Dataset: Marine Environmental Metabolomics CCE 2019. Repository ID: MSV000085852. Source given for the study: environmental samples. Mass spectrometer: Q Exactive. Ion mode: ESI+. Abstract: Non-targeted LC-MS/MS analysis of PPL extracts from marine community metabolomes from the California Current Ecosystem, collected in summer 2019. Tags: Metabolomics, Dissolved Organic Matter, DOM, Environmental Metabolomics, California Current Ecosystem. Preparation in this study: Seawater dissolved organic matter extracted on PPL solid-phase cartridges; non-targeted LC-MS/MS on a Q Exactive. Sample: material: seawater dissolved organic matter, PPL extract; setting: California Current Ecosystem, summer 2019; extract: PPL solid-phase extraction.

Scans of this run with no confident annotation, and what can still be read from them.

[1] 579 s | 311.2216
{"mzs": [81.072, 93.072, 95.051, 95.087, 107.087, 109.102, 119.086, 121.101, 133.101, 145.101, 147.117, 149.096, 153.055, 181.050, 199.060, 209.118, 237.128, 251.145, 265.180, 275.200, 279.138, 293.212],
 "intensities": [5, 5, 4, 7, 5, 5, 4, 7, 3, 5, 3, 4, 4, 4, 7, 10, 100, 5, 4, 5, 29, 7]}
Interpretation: Best ion formula, uncertain: C18H31O4+. Some main peaks are unassigned, so the spectrum may be mixed.

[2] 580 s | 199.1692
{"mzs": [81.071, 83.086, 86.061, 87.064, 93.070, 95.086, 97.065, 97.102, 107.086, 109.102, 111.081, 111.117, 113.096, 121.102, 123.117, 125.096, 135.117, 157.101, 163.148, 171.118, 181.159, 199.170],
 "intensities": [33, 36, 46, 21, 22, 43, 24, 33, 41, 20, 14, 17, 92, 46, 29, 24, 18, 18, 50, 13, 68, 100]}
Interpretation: Ion C12H23O2+, likely [M+H]+ of C12H22O2; structure open.
Annotated peaks: 81.071 = C6H9+; 83.086 = C6H11+; 93.070 = C7H9+; 95.086 = C7H11+; 97.065 = C6H9O+; 97.102 = C7H13+; 107.086 = C8H11+; 109.102 = C8H13+; 111.081 = C7H11O+; 111.117 = C8H15+; 113.096 = C7H13O+; 121.102 = C9H13+; 123.117 = C9H15+; 125.096 = C8H13O+; 135.117 = C10H15+; 163.148 = C12H19+; 181.159 = C12H21O+; 199.170 = C12H23O2+ (precursor)

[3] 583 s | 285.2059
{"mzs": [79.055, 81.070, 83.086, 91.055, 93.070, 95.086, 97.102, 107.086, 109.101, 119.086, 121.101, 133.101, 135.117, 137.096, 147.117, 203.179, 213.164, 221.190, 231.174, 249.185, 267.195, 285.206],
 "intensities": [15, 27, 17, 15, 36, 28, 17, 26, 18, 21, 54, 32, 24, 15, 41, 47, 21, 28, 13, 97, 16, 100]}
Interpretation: Ion formula C16H29O4+; adduct and structure open.
Annotated peaks: 79.055 = C6H7+; 81.070 = C6H9+; 83.086 = C6H11+; 91.055 = C7H7+; 93.070 = C7H9+; 95.086 = C7H11+; 97.102 = C7H13+; 107.086 = C8H11+; 109.101 = C8H13+; 119.086 = C9H11+; 121.101 = C9H13+; 133.101 = C10H13+; 135.117 = C10H15+; 137.096 = C9H13O+; 147.117 = C11H15+; 203.179 = C15H23+; 213.164 = C16H21+; 221.190 = C15H25O+; 231.174 = C16H23O+; 285.206 = C16H29O4+ (precursor)

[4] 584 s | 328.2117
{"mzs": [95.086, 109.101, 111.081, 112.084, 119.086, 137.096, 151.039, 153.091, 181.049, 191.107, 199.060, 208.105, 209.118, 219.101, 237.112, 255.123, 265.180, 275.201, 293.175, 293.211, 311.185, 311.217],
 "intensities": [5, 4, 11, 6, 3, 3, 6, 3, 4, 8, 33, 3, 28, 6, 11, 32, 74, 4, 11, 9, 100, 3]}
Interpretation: Ion C17H30NO5+, likely [M+NH4]+ of C17H26O5; structure open.

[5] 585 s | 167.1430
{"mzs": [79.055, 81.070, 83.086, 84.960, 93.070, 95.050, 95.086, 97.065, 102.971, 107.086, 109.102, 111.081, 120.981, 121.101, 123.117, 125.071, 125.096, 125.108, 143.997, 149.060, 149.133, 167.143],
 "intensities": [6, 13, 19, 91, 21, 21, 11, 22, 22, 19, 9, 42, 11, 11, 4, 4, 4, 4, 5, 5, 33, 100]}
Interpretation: Ion formula C11H19O+; adduct and structure open.
Annotated peaks: 79.055 = C6H7+; 81.070 = C6H9+; 83.086 = C6H11+; 93.070 = C7H9+; 95.050 = C6H7O+; 95.086 = C7H11+; 97.065 = C6H9O+; 107.086 = C8H11+; 109.102 = C8H13+; 111.081 = C7H11O+; 121.101 = C9H13+; 123.117 = C9H15+; 125.096 = C8H13O+; 149.133 = C11H17+; 167.143 = C11H19O+ (precursor)

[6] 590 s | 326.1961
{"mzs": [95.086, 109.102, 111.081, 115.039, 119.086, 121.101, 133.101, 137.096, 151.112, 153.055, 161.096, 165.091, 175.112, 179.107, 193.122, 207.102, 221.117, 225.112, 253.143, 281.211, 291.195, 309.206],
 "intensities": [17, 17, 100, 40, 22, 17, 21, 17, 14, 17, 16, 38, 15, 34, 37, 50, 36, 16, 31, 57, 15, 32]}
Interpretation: Best ion formula, uncertain: C17H28NO5+.
Possible structures for C17H24O5 [M+NH4]+ (probability): CC1(C)C(=O)C2=CC3(CCCCC3)OOC2(O)C(C)(C)C1=O, p=6%; Neovasinin, CCC(C)C=C(C)C1OCc2c(oc(=O)c(C)c2O)C1(C)O, p=6%; COC12OOC3(C=C1C(=O)C(C)(C)C(=O)C2(C)C)CCCC3, p=4%; not listed, p=84%
Annotated peaks: 95.086 = C7H11+; 109.102 = C8H13+; 111.081 = C7H11O+; 115.039 = C5H7O3+; 119.086 = C9H11+; 121.101 = C9H13+; 133.101 = C10H13+; 137.096 = C9H13O+; 151.112 = C10H15O+; 153.055 = C8H9O3+; 165.091 = C10H13O2+; 175.112 = C12H15O+; 179.107 = C11H15O2+; 193.122 = C12H17O2+; 207.102 = C12H15O3+; 225.112 = C12H17O4+

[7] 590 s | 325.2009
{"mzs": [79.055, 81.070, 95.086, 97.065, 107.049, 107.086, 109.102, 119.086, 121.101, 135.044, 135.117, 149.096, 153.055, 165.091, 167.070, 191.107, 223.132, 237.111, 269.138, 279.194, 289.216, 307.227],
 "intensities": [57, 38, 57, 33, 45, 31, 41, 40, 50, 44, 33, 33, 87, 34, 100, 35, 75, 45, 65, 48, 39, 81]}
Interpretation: Ion C18H29O5+, likely [M+H]+ of C18H28O5; structure open.
Annotated peaks: 79.055 = C6H7+; 81.070 = C6H9+; 95.086 = C7H11+; 97.065 = C6H9O+; 107.049 = C7H7O+; 107.086 = C8H11+; 109.102 = C8H13+; 119.086 = C9H11+; 121.101 = C9H13+; 135.044 = C8H7O2+; 135.117 = C10H15+; 149.096 = C10H13O+; 153.055 = C8H9O3+; 165.091 = C10H13O2+; 167.070 = C9H11O3+; 191.107 = C12H15O2+

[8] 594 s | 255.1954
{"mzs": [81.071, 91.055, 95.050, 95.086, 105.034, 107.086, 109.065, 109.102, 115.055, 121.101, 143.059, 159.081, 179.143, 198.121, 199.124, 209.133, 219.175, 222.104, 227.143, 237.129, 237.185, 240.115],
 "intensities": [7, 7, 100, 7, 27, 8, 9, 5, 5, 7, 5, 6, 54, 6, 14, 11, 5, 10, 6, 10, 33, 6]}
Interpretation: Ion C15H27O3+, likely [M+H]+ of C15H26O3; structure open.
Annotated peaks: 81.071 = C6H9+; 91.055 = C7H7+; 95.050 = C6H7O+; 95.086 = C7H11+; 105.034 = C7H5O+; 107.086 = C8H11+; 109.065 = C7H9O+; 109.102 = C8H13+; 115.055 = C9H7+; 121.101 = C9H13+; 179.143 = C12H19O+; 219.175 = C15H23O+; 237.185 = C15H25O2+

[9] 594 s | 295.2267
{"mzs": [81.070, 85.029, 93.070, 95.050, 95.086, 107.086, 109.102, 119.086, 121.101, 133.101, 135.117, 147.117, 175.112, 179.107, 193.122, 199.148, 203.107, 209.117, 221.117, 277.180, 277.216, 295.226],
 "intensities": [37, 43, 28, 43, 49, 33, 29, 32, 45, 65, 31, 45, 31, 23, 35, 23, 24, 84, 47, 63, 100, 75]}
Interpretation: Ion formula C18H31O3+; adduct and structure open.
Annotated peaks: 81.070 = C6H9+; 85.029 = C4H5O2+; 93.070 = C7H9+; 95.050 = C6H7O+; 95.086 = C7H11+; 107.086 = C8H11+; 109.102 = C8H13+; 119.086 = C9H11+; 121.101 = C9H13+; 133.101 = C10H13+; 135.117 = C10H15+; 147.117 = C11H15+; 179.107 = C11H15O2+; 193.122 = C12H17O2+; 199.148 = C15H19+; 209.117 = C12H17O3+; 295.226 = C18H31O3+ (precursor)

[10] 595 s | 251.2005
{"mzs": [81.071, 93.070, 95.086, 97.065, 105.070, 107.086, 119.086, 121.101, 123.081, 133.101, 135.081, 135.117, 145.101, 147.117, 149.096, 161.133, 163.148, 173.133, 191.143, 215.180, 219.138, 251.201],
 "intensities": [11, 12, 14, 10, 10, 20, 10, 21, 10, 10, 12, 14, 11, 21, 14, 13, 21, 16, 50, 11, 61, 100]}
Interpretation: Ion formula C16H27O2+; adduct and structure open.
Annotated peaks: 81.071 = C6H9+; 93.070 = C7H9+; 95.086 = C7H11+; 97.065 = C6H9O+; 105.070 = C8H9+; 107.086 = C8H11+; 119.086 = C9H11+; 121.101 = C9H13+; 123.081 = C8H11O+; 133.101 = C10H13+; 135.081 = C9H11O+; 135.117 = C10H15+; 147.117 = C11H15+; 149.096 = C10H13O+; 161.133 = C12H17+; 163.148 = C12H19+; 173.133 = C13H17+; 191.143 = C13H19O+; 215.180 = C16H23+; 251.201 = C16H27O2+ (precursor)

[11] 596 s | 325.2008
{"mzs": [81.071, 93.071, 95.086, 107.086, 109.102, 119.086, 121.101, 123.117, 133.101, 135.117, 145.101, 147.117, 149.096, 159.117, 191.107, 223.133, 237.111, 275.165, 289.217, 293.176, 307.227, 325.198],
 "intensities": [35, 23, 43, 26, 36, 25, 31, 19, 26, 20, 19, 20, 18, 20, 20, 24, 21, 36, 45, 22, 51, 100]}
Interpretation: Precursor loses CH4O to 293.176. Fragments with one fitting formula: 159.117 C12H15+, 149.096 C10H13O+, 147.117 C11H15+, 145.101 C11H13+, 133.101 C10H13+, 123.117 C9H15+, 121.101 C9H13+, 119.086 C9H11+, 109.102 C8H13+, 107.086 C8H11+, 95.086 C7H11+, 93.071 C7H9+, 81.071 C6H9+. Formula: undetermined. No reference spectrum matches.

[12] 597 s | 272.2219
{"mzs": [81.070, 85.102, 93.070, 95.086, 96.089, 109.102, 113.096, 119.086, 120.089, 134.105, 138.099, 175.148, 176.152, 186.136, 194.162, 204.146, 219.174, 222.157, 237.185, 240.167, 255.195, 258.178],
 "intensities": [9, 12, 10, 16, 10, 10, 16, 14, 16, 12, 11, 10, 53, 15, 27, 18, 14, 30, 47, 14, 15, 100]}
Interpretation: Ion C15H30NO3+, likely [M+NH4]+ of C15H26O3; structure open. Some main peaks are unassigned, so the spectrum may be mixed.

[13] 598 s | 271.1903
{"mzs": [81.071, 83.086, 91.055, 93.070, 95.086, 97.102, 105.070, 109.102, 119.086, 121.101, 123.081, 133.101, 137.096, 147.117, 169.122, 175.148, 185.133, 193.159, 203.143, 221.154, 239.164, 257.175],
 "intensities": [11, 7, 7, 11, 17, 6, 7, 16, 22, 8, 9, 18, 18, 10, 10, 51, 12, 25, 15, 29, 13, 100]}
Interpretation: Tentatively the lipid FA 14:2;O2 methyl ester (C15H26O4, [M+H]+).
Annotated peaks: 81.071 = C6H9+; 83.086 = C6H11+; 91.055 = C7H7+; 93.070 = C7H9+; 95.086 = C7H11+; 97.102 = C7H13+; 105.070 = C8H9+; 109.102 = C8H13+; 119.086 = C9H11+; 121.101 = C9H13+; 123.081 = C8H11O+; 133.101 = C10H13+; 137.096 = C9H13O+; 147.117 = C11H15+; 169.122 = C10H17O2+; 175.148 = C13H19+; 185.133 = C14H17+; 193.159 = C13H21O+; 203.143 = C14H19O+; 221.154 = C14H21O2+; 257.175 = C14H25O4+

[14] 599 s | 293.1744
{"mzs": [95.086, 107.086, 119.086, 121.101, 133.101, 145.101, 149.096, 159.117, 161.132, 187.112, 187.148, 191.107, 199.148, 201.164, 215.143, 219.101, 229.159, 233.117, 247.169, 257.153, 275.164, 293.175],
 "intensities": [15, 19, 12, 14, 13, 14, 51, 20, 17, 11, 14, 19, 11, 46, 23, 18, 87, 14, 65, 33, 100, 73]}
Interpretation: Ion C17H25O4+, likely [M+H]+ of C17H24O4; structure open.
Annotated peaks: 95.086 = C7H11+; 107.086 = C8H11+; 119.086 = C9H11+; 121.101 = C9H13+; 133.101 = C10H13+; 145.101 = C11H13+; 149.096 = C10H13O+; 159.117 = C12H15+; 161.132 = C12H17+; 187.112 = C13H15O+; 187.148 = C14H19+; 191.107 = C12H15O2+; 199.148 = C15H19+; 201.164 = C15H21+; 215.143 = C15H19O+; 229.159 = C16H21O+; 293.175 = C17H25O4+ (precursor)

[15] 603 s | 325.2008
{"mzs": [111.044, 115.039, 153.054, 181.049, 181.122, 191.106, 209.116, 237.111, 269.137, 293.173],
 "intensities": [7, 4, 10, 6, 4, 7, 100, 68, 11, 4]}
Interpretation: Ion formula C18H29O5+; adduct and structure open. A better scan would help confirm this.

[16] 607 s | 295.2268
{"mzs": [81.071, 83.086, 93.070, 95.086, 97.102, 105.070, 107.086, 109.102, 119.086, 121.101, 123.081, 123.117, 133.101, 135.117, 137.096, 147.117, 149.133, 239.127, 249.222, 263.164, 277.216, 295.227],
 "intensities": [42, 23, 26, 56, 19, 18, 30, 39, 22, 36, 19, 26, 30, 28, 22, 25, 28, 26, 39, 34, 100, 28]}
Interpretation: Ion formula C18H31O3+; adduct and structure open.
Annotated peaks: 81.071 = C6H9+; 83.086 = C6H11+; 93.070 = C7H9+; 95.086 = C7H11+; 97.102 = C7H13+; 105.070 = C8H9+; 107.086 = C8H11+; 109.102 = C8H13+; 119.086 = C9H11+; 121.101 = C9H13+; 123.081 = C8H11O+; 123.117 = C9H15+; 133.101 = C10H13+; 135.117 = C10H15+; 137.096 = C9H13O+; 147.117 = C11H15+; 149.133 = C11H17+; 249.222 = C17H29O+; 295.227 = C18H31O3+ (precursor)

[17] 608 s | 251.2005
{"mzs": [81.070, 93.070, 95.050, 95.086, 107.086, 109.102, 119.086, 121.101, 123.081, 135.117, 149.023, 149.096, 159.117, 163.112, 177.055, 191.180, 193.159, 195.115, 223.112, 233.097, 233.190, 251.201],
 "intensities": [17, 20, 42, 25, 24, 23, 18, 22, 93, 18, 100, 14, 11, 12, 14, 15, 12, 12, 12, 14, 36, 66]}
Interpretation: Ion formula C16H27O2+; adduct and structure open.
Annotated peaks: 81.070 = C6H9+; 93.070 = C7H9+; 95.050 = C6H7O+; 95.086 = C7H11+; 107.086 = C8H11+; 109.102 = C8H13+; 119.086 = C9H11+; 121.101 = C9H13+; 123.081 = C8H11O+; 135.117 = C10H15+; 149.096 = C10H13O+; 163.112 = C11H15O+; 191.180 = C14H23+; 193.159 = C13H21O+; 233.190 = C16H25O+; 251.201 = C16H27O2+ (precursor)

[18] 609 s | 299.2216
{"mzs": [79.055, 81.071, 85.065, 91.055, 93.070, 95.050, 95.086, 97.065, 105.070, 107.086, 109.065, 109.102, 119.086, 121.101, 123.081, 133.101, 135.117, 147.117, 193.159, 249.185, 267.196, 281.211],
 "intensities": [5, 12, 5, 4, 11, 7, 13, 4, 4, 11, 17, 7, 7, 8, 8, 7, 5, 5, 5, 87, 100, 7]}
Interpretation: Ion C17H31O4+, likely [M+H]+ of C17H30O4; structure open.
Annotated peaks: 79.055 = C6H7+; 81.071 = C6H9+; 85.065 = C5H9O+; 91.055 = C7H7+; 93.070 = C7H9+; 95.050 = C6H7O+; 95.086 = C7H11+; 105.070 = C8H9+; 107.086 = C8H11+; 109.065 = C7H9O+; 109.102 = C8H13+; 119.086 = C9H11+; 121.101 = C9H13+; 123.081 = C8H11O+; 133.101 = C10H13+; 135.117 = C10H15+; 147.117 = C11H15+; 193.159 = C13H21O+; 249.185 = C16H25O2+; 267.196 = C16H27O3+; 281.211 = C17H29O3+

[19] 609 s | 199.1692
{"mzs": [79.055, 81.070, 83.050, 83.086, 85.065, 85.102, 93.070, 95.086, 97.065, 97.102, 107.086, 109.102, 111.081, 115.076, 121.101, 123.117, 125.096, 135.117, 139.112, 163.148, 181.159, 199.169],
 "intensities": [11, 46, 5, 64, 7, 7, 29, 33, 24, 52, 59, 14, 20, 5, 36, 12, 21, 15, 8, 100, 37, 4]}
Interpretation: [M+H]+ of C12H22O2; best candidate, uncertain: 5-Dodecanolide, CCCCCCCC1CCCC(=O)O1. Likely class: Lactones.
Possible structures for C12H22O2 [M+H]+ (probability): 5-Dodecanolide, CCCCCCCC1CCCC(=O)O1, p=70%; gamma-Dodecalactone, CCCCCCCCC1CCC(=O)O1, p=5%; 7-Hexyloxepan-2-one, CCCCCCC1CCCCC(=O)O1, p=5%; not listed, p=20%
Annotated peaks: 79.055 = C6H7+; 81.070 = C6H9+; 83.050 = C5H7O+; 83.086 = C6H11+; 85.065 = C5H9O+; 85.102 = C6H13+; 93.070 = C7H9+; 95.086 = C7H11+; 97.065 = C6H9O+; 97.102 = C7H13+; 107.086 = C8H11+; 109.102 = C8H13+; 111.081 = C7H11O+; 115.076 = C6H11O2+; 121.101 = C9H13+; 123.117 = C9H15+; 125.096 = C8H13O+; 135.117 = C10H15+; 139.112 = C9H15O+; 163.148 = C12H19+; 181.159 = C12H21O+; 199.169 = C12H23O2+ (precursor)

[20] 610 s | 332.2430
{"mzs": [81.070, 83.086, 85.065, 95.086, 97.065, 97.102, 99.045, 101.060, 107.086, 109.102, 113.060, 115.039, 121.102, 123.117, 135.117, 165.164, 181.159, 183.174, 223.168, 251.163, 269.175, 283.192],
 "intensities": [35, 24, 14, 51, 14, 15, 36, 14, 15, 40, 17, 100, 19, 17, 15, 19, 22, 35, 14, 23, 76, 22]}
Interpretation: Ion C17H34NO5+, likely [M+NH4]+ of C17H30O5; structure open. A better scan would help confirm this.
Annotated peaks: 81.070 = C6H9+; 83.086 = C6H11+; 85.065 = C5H9O+; 95.086 = C7H11+; 97.065 = C6H9O+; 97.102 = C7H13+; 99.045 = C5H7O2+; 101.060 = C5H9O2+; 107.086 = C8H11+; 109.102 = C8H13+; 113.060 = C6H9O2+; 115.039 = C5H7O3+; 121.102 = C9H13+; 123.117 = C9H15+; 135.117 = C10H15+; 165.164 = C12H21+; 181.159 = C12H21O+; 183.174 = C12H23O+; 283.192 = C16H27O4+

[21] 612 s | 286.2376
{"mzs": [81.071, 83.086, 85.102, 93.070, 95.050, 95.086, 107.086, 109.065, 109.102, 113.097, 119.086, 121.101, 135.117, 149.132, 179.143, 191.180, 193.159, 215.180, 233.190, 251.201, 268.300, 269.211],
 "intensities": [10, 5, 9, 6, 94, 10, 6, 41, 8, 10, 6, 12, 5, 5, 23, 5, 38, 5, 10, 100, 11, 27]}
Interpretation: Ion C16H32NO3+, likely [M+NH4]+ of C16H28O3; structure open.
Annotated peaks: 81.071 = C6H9+; 83.086 = C6H11+; 85.102 = C6H13+; 93.070 = C7H9+; 95.050 = C6H7O+; 95.086 = C7H11+; 107.086 = C8H11+; 109.065 = C7H9O+; 109.102 = C8H13+; 113.097 = C7H13O+; 119.086 = C9H11+; 121.101 = C9H13+; 135.117 = C10H15+; 149.132 = C11H17+; 191.180 = C14H23+; 193.159 = C13H21O+; 215.180 = C16H23+; 233.190 = C16H25O+; 251.201 = C16H27O2+; 269.211 = C16H29O3+

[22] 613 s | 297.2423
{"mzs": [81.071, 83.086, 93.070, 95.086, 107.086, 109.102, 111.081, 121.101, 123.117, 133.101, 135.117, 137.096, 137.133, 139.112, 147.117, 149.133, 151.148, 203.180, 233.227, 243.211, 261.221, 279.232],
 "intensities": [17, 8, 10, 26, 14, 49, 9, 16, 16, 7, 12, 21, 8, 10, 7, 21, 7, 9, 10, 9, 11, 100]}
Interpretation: Ion formula C18H33O3+; adduct and structure open.
Annotated peaks: 81.071 = C6H9+; 83.086 = C6H11+; 93.070 = C7H9+; 95.086 = C7H11+; 107.086 = C8H11+; 109.102 = C8H13+; 111.081 = C7H11O+; 121.101 = C9H13+; 123.117 = C9H15+; 133.101 = C10H13+; 135.117 = C10H15+; 137.096 = C9H13O+; 137.133 = C10H17+; 139.112 = C9H15O+; 147.117 = C11H15+; 149.133 = C11H17+; 151.148 = C11H19+; 203.180 = C15H23+; 233.227 = C17H29+; 243.211 = C18H27+; 261.221 = C18H29O+
